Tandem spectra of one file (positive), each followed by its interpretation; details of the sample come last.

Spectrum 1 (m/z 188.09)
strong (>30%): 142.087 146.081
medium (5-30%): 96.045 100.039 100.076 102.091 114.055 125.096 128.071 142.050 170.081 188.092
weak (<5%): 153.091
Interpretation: Fragments with one fitting formula: 146.081 C6H12NO3+, 142.050 C6H8NO3+, 128.071 C6H10NO2+, 114.055 C5H8NO2+, 102.091 C5H12NO+, 100.076 C5H10NO+, 100.039 C4H6NO2+, 96.045 C5H6NO+. No formula scored well. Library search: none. Retention 2.6 min.

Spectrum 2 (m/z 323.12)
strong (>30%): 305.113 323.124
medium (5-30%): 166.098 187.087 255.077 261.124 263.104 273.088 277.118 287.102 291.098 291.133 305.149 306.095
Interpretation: No formula scored well. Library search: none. Retention 2.6 min.

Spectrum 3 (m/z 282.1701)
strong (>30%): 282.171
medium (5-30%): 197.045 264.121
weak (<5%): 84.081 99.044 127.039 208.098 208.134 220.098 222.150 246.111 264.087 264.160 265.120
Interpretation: Fragments with one fitting formula: 127.039 C6H7O3+, 99.044 C5H7O2+, 84.081 C5H10N+. Possible markers: 84.081 (lysine or pipecolate immonium). No formula scored well. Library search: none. Retention 2.6 min.

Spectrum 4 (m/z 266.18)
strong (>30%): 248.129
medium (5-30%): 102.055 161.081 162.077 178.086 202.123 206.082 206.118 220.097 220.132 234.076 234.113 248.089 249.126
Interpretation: No formula scored well. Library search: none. Retention 2.7 min.

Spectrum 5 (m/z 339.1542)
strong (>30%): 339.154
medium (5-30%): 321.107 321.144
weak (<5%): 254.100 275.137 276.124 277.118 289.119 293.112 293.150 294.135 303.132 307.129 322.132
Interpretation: No formula scored well. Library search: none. Retention 2.7 min.

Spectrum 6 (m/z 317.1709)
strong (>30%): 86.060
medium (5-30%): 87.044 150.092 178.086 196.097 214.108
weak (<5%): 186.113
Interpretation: Fragments with one fitting formula: 150.092 C9H12NO+, 87.044 C4H7O2+, 86.060 C4H8NO+. No formula scored well. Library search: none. Retention 2.7 min.

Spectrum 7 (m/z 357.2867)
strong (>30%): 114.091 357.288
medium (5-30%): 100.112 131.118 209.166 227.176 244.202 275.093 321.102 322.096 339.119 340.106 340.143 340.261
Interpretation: Fragments with one fitting formula: 131.118 C6H15N2O+, 114.091 C6H12NO+, 100.112 C6H14N+. No formula scored well. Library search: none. Retention 2.7 min.

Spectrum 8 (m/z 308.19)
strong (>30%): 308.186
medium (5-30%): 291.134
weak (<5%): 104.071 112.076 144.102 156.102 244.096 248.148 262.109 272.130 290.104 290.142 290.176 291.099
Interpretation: Fragments with one fitting formula: 144.102 C7H14NO2+, 104.071 C4H10NO2+. No formula scored well. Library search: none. Retention 2.7 min.

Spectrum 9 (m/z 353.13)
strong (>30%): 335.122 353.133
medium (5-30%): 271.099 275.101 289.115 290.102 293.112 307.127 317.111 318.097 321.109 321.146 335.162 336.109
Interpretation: Reads as metal adduct ion. Confidence 0.63. Retention 2.7 min.

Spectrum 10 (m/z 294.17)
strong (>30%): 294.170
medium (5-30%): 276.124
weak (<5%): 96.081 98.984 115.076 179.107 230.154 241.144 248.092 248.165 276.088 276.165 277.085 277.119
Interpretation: Fragments with one fitting formula: 115.076 C6H11O2+, 96.081 C6H10N+. No formula scored well. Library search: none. Retention 2.7 min.

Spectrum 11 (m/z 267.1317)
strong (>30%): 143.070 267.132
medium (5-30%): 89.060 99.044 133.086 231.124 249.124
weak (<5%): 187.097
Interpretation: Fragments with one fitting formula: 143.070 C7H11O3+, 133.086 C6H13O3+, 99.044 C5H7O2+, 89.060 C4H9O2+. Possible markers: 133.086 (polyethylene glycol unit), 89.060 (polyethylene glycol unit). No formula scored well. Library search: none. Retention 2.7 min.

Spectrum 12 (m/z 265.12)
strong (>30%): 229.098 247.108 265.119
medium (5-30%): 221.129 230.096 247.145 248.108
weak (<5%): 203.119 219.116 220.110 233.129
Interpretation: No formula scored well. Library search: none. Retention 2.7 min.

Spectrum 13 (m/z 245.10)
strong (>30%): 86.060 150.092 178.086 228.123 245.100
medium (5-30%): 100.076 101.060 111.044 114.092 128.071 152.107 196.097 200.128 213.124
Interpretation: Fragments with one fitting formula: 152.107 C9H14NO+, 150.092 C9H12NO+, 128.071 C6H10NO2+, 114.092 C6H12NO+, 101.060 C5H9O2+, 100.076 C5H10NO+, 86.060 C4H8NO+. No formula scored well. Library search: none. Retention 2.8 min.

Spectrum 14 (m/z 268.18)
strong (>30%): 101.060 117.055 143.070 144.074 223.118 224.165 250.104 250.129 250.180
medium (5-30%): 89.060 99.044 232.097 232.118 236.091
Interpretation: Fragments with one fitting formula: 89.060 C4H9O2+. Possible markers: 89.060 (polyethylene glycol unit). No formula scored well. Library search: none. Retention 2.8 min.

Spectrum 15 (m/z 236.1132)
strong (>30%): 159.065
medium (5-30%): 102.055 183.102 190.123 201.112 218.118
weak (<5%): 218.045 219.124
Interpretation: Fragments with one fitting formula: 159.065 C7H11O4+, 102.055 C4H8NO2+. No formula scored well. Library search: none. Retention 2.8 min.

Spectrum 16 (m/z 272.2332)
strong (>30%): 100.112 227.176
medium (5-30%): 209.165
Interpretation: Fragments with one fitting formula: 100.112 C6H14N+. No formula scored well. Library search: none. Retention 2.9 min.

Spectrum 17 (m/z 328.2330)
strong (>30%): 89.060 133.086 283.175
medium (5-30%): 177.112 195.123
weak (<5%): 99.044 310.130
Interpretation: Fragments with one fitting formula: 89.060 C4H9O2+. Possible markers: 89.060 (polyethylene glycol unit). No formula scored well. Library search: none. Retention 2.9 min.

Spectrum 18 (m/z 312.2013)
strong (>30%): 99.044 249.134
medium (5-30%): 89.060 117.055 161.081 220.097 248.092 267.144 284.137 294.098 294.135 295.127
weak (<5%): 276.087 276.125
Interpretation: Fragments with one fitting formula: 99.044 C5H7O2+, 89.060 C4H9O2+. No formula scored well. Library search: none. Retention 2.9 min.

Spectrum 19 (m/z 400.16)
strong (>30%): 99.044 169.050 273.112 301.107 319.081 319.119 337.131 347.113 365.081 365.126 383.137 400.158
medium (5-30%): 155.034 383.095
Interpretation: Fragments with one fitting formula: 155.034 C7H7O4+, 99.044 C5H7O2+. No formula scored well. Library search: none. Retention 2.9 min.

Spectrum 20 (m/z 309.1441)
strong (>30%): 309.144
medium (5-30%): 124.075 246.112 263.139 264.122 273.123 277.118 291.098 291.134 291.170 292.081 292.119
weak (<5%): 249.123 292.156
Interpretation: Fragments with one fitting formula: 124.075 C7H10NO+. No formula scored well. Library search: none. Retention 2.9 min.

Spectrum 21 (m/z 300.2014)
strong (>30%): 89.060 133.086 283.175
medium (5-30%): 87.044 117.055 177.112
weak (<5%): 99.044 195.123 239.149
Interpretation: Fragments with one fitting formula: 89.060 C4H9O2+, 87.044 C4H7O2+. Possible markers: 89.060 (polyethylene glycol unit). No formula scored well. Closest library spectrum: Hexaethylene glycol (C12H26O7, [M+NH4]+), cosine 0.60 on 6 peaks; too weak to name it. Retention 2.9 min.

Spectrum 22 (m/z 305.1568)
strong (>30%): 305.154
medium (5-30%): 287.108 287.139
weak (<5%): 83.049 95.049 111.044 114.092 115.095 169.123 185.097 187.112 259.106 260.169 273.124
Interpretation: Fragments with one fitting formula: 169.123 C10H17O2+, 114.092 C6H12NO+, 111.044 C6H7O2+, 95.049 C6H7O+, 83.049 C5H7O+. No formula scored well. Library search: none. Retention 2.9 min.

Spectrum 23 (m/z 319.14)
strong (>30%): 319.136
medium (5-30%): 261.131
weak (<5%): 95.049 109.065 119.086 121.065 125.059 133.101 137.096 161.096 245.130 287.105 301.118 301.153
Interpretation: Fragments with one fitting formula: 133.101 C10H13+, 119.086 C9H11+, 109.065 C7H9O+, 95.049 C6H7O+. No formula scored well. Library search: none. Retention 3.0 min.

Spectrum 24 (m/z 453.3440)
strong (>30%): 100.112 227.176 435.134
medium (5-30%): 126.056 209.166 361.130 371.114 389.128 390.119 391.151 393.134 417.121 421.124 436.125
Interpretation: Possibly a dimer of the ion at 227.176. Fragments with one fitting formula: 126.056 C6H8NO2+, 100.112 C6H14N+. No formula scored well. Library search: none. Retention 3.0 min.

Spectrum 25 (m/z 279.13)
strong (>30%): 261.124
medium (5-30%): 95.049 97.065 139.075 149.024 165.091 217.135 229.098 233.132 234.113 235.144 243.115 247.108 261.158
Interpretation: Fragments with one fitting formula: 97.065 C6H9O+, 95.049 C6H7O+. No formula scored well. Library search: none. Retention 3.0 min.

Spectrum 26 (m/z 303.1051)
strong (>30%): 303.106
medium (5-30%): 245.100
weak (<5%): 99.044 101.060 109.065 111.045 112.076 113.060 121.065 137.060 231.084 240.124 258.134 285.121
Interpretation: Fragments with one fitting formula: 137.060 C8H9O2+, 121.065 C8H9O+, 113.060 C6H9O2+, 112.076 C6H10NO+, 111.045 C6H7O2+, 109.065 C7H9O+, 101.060 C5H9O2+, 99.044 C5H7O2+. No formula scored well. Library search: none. Retention 3.0 min.

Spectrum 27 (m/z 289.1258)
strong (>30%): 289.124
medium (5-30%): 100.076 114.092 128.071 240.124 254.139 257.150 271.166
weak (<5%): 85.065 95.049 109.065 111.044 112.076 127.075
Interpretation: Fragments with one fitting formula: 128.071 C6H10NO2+, 114.092 C6H12NO+, 112.076 C6H10NO+, 111.044 C6H7O2+, 109.065 C7H9O+, 100.076 C5H10NO+, 95.049 C6H7O+, 85.065 C5H9O+. No formula scored well. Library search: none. Retention 3.0 min.

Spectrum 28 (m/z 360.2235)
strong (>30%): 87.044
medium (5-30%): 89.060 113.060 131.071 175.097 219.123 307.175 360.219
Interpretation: Fragments with one fitting formula: 131.071 C6H11O3+, 113.060 C6H9O2+, 89.060 C4H9O2+, 87.044 C4H7O2+. No formula scored well. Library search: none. Retention 3.0 min.

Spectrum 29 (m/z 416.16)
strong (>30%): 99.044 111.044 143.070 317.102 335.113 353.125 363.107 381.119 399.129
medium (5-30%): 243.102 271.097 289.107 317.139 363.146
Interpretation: Fragments with one fitting formula: 143.070 C7H11O3+, 111.044 C6H7O2+, 99.044 C5H7O2+. No formula scored well. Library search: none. Retention 3.0 min.

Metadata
Source given for the study: environmental samples
Acquired on: Q Exactive
Preparation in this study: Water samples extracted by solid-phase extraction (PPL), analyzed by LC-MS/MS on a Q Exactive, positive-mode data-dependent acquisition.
Setting: coral reef, Moorea
Extract: solid-phase extraction (PPL)
Material: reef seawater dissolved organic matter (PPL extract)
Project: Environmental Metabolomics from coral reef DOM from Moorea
